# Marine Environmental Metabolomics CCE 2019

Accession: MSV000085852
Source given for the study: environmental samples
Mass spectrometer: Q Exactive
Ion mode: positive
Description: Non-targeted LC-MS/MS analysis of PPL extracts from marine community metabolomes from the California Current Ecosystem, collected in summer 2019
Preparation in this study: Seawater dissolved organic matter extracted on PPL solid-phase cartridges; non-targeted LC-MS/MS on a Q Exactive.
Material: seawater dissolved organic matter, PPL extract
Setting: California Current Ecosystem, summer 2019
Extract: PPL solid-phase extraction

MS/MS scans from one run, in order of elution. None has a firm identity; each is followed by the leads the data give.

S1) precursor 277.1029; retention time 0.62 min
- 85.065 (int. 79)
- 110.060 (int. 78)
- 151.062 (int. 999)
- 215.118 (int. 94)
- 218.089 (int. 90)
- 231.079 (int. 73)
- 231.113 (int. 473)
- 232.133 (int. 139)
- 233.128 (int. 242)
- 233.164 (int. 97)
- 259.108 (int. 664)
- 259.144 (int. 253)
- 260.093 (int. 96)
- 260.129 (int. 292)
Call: Fragments with one fitting formula: 151.062 C6H7N4O+, 110.060 C6H8NO+, 85.065 C5H9O+.

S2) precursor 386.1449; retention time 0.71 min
- 85.029 (int. 397) [C4H5O2+]
- 87.045 (int. 217) [C4H7O2+]
- 111.045 (int. 228) [C6H7O2+]
- 215.106 (int. 297)
- 259.097 (int. 477) [C15H15O4+]
- 287.092 (int. 432) [C16H15O5+ (loss of CH9NO4)]
- 305.066 (int. 386) [C15H13O7+ (loss of C2H11NO2)]
- 305.103 (int. 743) [C16H17O6+ (loss of CH7NO3)]
- 315.087 (int. 210) [C17H15O6+ (loss of H9NO3)]
- 323.114 (int. 339)
- 333.098 (int. 659) [C17H17O7+ (loss of 2 H2O + NH3)]
- 351.071 (int. 377)
- 351.110 (int. 999)
- 369.120 (int. 753) [C17H21O9+ (loss of NH3)]
Call: Ion C17H24NO9+, likely [M+NH4]+ of C17H20O9; structure open. Confidence 0.95.

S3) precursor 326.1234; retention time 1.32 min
- 138.055 (int. 199)
- 147.081 (int. 184) [C10H11O+]
- 175.076 (int. 268) [C11H11O2+]
- 220.097 (int. 216) [C12H14NO3+]
- 245.081 (int. 215) [C14H13O4+ (loss of CH7NO3)]
- 263.099 (int. 225)
- 264.088 (int. 220) [C13H14NO5+ (loss of C2H6O2)]
- 281.111 (int. 277)
- 291.094 (int. 265)
- 292.082 (int. 197) [C14H14NO6+ (loss of CH6O)]
- 309.107 (int. 999)
- 309.145 (int. 397)
- 310.092 (int. 317) [C14H16NO7+ (loss of CH4)]
- 310.127 (int. 174)
Call: Ion formula probably C15H20NO7+. Confidence 0.67.
